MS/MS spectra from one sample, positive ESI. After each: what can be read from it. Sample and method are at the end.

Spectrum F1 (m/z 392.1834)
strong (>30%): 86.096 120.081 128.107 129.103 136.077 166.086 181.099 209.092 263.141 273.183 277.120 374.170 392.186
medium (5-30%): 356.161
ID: Neutral losses: 2 H2O to 356.161, C5H7NO3 to 263.141. Tentative composition C19H26N3O6+. Eluted at 2.7 min.

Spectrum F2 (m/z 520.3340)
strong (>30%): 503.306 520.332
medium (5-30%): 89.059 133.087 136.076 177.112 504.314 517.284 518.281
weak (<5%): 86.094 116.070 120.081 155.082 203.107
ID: Neutral losses: NH3 to 503.306. Likely undecaethylene glycol, OCCOCCOCCOCCOCCOCCOCCOCCOCCOCCOCCO (C22H46O12, [M+NH4]+). Class: Organooxygen compounds. Eluted at 2.8 min.
Possible structures for C22H46O12 [M+NH4]+ (probability): undecaethylene glycol, OCCOCCOCCOCCOCCOCCOCCOCCOCCOCCOCCO 0.80 | not listed 0.20

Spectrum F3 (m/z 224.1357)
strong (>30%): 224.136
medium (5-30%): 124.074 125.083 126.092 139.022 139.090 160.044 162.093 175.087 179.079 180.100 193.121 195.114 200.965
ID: Neutral losses: C2H7N to 179.079. Formula: undetermined. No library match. Eluted at 2.7 min.

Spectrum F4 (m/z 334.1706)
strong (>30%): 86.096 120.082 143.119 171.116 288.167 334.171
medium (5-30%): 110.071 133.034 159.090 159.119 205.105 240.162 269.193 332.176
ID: Composition C15H28NO5S+; not identified further. This scan alone may not settle the call. Eluted at 2.9 min.

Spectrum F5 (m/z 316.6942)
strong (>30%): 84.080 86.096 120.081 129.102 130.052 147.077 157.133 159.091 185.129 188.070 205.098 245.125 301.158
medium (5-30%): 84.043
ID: By mass alone: 86.096 C5H12N+. Often a marker: 86.096 (leucine or isoleucine immonium); isomers are possible. Formula: undetermined. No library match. Eluted at 2.8 min.

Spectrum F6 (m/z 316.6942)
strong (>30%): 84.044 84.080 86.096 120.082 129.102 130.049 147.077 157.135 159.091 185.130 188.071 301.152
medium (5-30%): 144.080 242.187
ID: By mass alone: 86.096 C5H12N+, 84.080 C5H10N+. Often a marker: 86.096 (leucine or isoleucine immonium), 84.080 (lysine or pipecolate immonium); isomers are possible. Formula: undetermined. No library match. Eluted at 2.8 min.

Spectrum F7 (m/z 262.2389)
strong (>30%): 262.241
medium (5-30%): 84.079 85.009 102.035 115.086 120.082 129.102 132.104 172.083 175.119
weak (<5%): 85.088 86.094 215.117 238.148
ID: By mass alone: 132.104 C6H14NO2+. Formula: undetermined. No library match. Eluted at 2.6 min.

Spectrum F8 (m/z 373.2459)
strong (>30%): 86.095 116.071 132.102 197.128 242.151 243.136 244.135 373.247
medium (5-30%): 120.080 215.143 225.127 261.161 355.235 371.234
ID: Neutral losses: H2O to 355.235. Ion C17H33N4O5+, likely [M+H]+ of C17H32N4O5; structure open. Eluted at 2.6 min.

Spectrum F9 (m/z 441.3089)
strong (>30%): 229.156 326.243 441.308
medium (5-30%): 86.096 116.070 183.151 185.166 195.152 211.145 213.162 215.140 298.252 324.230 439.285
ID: Ion C22H41N4O5+, likely [M+H]+ of C22H40N4O5; structure open. Eluted at 2.9 min.

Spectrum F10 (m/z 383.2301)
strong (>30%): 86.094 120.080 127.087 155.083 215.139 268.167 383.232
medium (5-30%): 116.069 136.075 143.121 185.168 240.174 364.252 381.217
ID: Ion C18H31N4O5+, likely [M+H]+ of C18H30N4O5; structure open. Eluted at 2.6 min.

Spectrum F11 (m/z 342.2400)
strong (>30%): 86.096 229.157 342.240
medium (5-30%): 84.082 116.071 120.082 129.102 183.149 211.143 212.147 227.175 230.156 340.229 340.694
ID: Likely diprotin A, CCC(C)C(N)C(=O)N1CCCC1C(=O)NC(C(=O)O)C(C)CC or a close isomer (C17H31N3O4, [M+H]+). Class: Carboxylic acids and derivatives. Eluted at 2.7 min.
Possible structures for C17H31N3O4 [M+H]+ (probability): diprotin A, CCC(C)C(N)C(=O)N1CCCC1C(=O)NC(C(=O)O)C(C)CC 0.30 | Leu-Pro-Ile, CCC(C)C(NC(=O)C1CCCN1C(=O)C(N)CC(C)C)C(=O)O 0.06 | Ile-Pro-Leu, CCC(C)C(N)C(=O)N1CCCC1C(=O)NC(CC(C)C)C(=O)O 0.04 | Leu-Pro-Leu, CC(C)CC(N)C(=O)N1CCCC1C(=O)NC(CC(C)C)C(=O)O 0.03 | not listed 0.57

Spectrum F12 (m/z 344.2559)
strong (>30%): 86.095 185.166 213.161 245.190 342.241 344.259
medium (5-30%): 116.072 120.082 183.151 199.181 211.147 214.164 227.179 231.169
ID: Tentatively Ile-Val-Leu, CCC(C)C(N)C(=O)NC(C(=O)NC(CC(C)C)C(=O)O)C(C)C or a related isomer (C17H33N3O4, [M+H]+). Class: Polypeptides. Eluted at 2.9 min.

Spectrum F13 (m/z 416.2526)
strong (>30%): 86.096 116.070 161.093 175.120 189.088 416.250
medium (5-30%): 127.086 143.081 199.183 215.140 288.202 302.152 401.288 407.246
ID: By mass alone: 116.070 C5H10NO2+, 86.096 C5H12N+. Often a marker: 86.096 (leucine or isoleucine immonium); isomers are possible. Formula: undetermined. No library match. Eluted at 2.8 min.

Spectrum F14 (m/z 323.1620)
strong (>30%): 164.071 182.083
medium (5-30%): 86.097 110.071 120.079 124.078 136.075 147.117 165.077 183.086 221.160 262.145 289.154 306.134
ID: Tentative composition C16H23N2O5+. Eluted at 2.8 min.

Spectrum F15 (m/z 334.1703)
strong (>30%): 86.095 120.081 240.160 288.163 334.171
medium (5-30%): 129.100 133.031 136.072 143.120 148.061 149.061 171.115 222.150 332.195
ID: Neutral losses: CH2O2 to 288.163. Composition C15H28NO5S+; not identified further. This scan alone may not settle the call. Eluted at 2.9 min.

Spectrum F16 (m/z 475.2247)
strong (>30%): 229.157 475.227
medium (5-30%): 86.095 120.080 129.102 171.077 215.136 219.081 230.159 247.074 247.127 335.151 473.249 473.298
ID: Ion C20H35N4O7S+, likely [M+H]+ of C20H34N4O7S; structure open. Eluted at 2.8 min.
Possible structures for C20H34N4O7S [M+H]+ (probability): CCC(C)C(NC(=O)C1CCCN1C(=O)C(CCSC)NC(=O)C(N)CC(=O)O)C(=O)O (in silico) 0.09 | CSCCC(NC(=O)C(N)CC(=O)O)C(=O)N1CCCC1C(=O)NC(CC(C)C)C(=O)O (in silico) 0.04 | not listed 0.87

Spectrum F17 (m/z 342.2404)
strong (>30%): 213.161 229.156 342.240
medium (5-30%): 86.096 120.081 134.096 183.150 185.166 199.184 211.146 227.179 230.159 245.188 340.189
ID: Tentatively diprotin A, CCC(C)C(N)C(=O)N1CCCC1C(=O)NC(C(=O)O)C(C)CC or a related isomer (C17H31N3O4, [M+H]+). Class: Carboxylic acids and derivatives. Eluted at 2.7 min.
Possible structures for C17H31N3O4 [M+H]+ (probability): diprotin A, CCC(C)C(N)C(=O)N1CCCC1C(=O)NC(C(=O)O)C(C)CC 0.15 | not listed 0.85

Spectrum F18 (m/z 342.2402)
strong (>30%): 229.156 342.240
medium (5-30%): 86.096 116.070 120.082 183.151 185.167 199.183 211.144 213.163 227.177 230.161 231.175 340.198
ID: Tentatively diprotin A, CCC(C)C(N)C(=O)N1CCCC1C(=O)NC(C(=O)O)C(C)CC or a related isomer (C17H31N3O4, [M+H]+). Class: Carboxylic acids and derivatives. Eluted at 2.7 min.
Possible structures for C17H31N3O4 [M+H]+ (probability): diprotin A, CCC(C)C(N)C(=O)N1CCCC1C(=O)NC(C(=O)O)C(C)CC 0.15 | not listed 0.85

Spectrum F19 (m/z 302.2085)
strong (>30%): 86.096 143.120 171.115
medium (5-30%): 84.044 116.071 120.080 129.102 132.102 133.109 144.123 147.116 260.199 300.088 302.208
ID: Neutral losses: C2H2O to 260.199. Ion C14H28N3O4+, likely [M+H]+ of C14H27N3O4; structure open. Eluted at 2.7 min.

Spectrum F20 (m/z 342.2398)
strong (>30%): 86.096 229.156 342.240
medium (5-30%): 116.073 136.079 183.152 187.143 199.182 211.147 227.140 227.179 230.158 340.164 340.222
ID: Ion C17H32N3O4+, likely [M+H]+ of C17H31N3O4; structure open. This scan alone may not settle the call. Eluted at 2.6 min.
Possible structures for C17H31N3O4 [M+H]+ (probability): diprotin A, CCC(C)C(N)C(=O)N1CCCC1C(=O)NC(C(=O)O)C(C)CC 0.31 | Ile-Pro-Leu, CCC(C)C(N)C(=O)N1CCCC1C(=O)NC(CC(C)C)C(=O)O 0.04 | Leu-Pro-Ile, CCC(C)C(NC(=O)C1CCCN1C(=O)C(N)CC(C)C)C(=O)O 0.04 | not listed 0.61

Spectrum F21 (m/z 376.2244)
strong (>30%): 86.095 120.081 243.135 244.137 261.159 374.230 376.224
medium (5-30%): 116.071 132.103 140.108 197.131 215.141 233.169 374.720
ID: Tentative composition C20H30N3O4+. Eluted at 2.7 min.
Possible structures for C20H29N3O4 [M+H]+ (probability): Leu-Phe-Pro, CC(C)CC(N)C(=O)NC(Cc1ccccc1)C(=O)N1CCCC1C(=O)O 0.21 | Ile-Phe-Pro, CCC(C)C(N)C(=O)NC(Cc1ccccc1)C(=O)N1CCCC1C(=O)O 0.20 | Phe-Leu-Pro, CC(C)CC(NC(=O)C(N)Cc1ccccc1)C(=O)N1CCCC1C(=O)O 0.05 | Phe-Ile-Pro, CCC(C)C(NC(=O)C(N)Cc1ccccc1)C(=O)N1CCCC1C(=O)O 0.05 | not listed 0.49

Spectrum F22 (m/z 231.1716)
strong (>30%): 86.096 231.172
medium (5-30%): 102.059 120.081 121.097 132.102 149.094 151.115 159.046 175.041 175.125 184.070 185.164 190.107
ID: Ion C11H23N2O3+, likely [M+H]+ of C11H22N2O3; structure open. Class: Carboxylic acids and derivatives. Eluted at 2.6 min.

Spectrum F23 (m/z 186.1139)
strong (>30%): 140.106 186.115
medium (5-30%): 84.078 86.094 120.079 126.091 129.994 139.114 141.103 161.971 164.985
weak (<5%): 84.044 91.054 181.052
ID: Formula candidates: C9H16NO3+ 0.75. If right, neutral C9H15NO3, [M+H]+. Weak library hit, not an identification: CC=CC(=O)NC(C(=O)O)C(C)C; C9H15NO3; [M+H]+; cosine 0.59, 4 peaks. Eluted at 2.7 min.

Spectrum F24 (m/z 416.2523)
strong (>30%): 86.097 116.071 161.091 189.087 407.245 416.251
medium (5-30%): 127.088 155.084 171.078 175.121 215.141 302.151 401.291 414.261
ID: By mass alone: 127.088 C6H11N2O+, 116.071 C5H10NO2+, 86.097 C5H12N+. Often a marker: 86.097 (leucine or isoleucine immonium); isomers are possible. Formula: undetermined. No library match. Eluted at 2.8 min.

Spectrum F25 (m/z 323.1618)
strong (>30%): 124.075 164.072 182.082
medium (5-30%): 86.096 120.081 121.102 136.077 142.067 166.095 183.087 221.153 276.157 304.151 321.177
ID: Tentative composition C16H23N2O5+. Eluted at 2.8 min.

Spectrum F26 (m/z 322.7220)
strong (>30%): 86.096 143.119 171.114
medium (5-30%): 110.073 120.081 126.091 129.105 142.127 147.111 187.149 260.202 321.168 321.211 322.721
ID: By mass alone: 120.081 C8H10N+, 86.096 C5H12N+. Often a marker: 120.081 (phenylalanine immonium), 86.096 (leucine or isoleucine immonium); isomers are possible. Formula: undetermined. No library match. Eluted at 2.9 min.

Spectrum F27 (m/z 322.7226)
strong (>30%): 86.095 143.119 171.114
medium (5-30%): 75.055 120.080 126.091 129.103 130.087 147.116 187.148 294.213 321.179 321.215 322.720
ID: By mass alone: 75.055 C2H7N2O+. Formula: undetermined. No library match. Eluted at 2.9 min.

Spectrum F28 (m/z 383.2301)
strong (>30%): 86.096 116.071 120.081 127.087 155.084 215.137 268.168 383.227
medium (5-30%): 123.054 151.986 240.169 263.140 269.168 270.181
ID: By mass alone: 120.081 C8H10N+, 116.071 C5H10NO2+, 86.096 C5H12N+. Often a marker: 120.081 (phenylalanine immonium), 86.096 (leucine or isoleucine immonium); isomers are possible. Formula: undetermined. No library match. Eluted at 2.6 min.

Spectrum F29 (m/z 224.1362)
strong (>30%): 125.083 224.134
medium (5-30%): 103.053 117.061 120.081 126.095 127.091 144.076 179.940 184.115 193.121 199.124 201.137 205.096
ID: By mass alone: 144.076 C5H10N3O2+. Formula: undetermined. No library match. Eluted at 2.7 min.

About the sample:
Organism: Mus musculus
Acquired on: maXis
Study design: Mouse liver samples from models of steatohepatitis progressing to hepatocellular carcinoma (MUP-uPA diet model and STAM model) with different immune-deficient genotypes. Metabolomics compares genotypes against wild type.
Preparation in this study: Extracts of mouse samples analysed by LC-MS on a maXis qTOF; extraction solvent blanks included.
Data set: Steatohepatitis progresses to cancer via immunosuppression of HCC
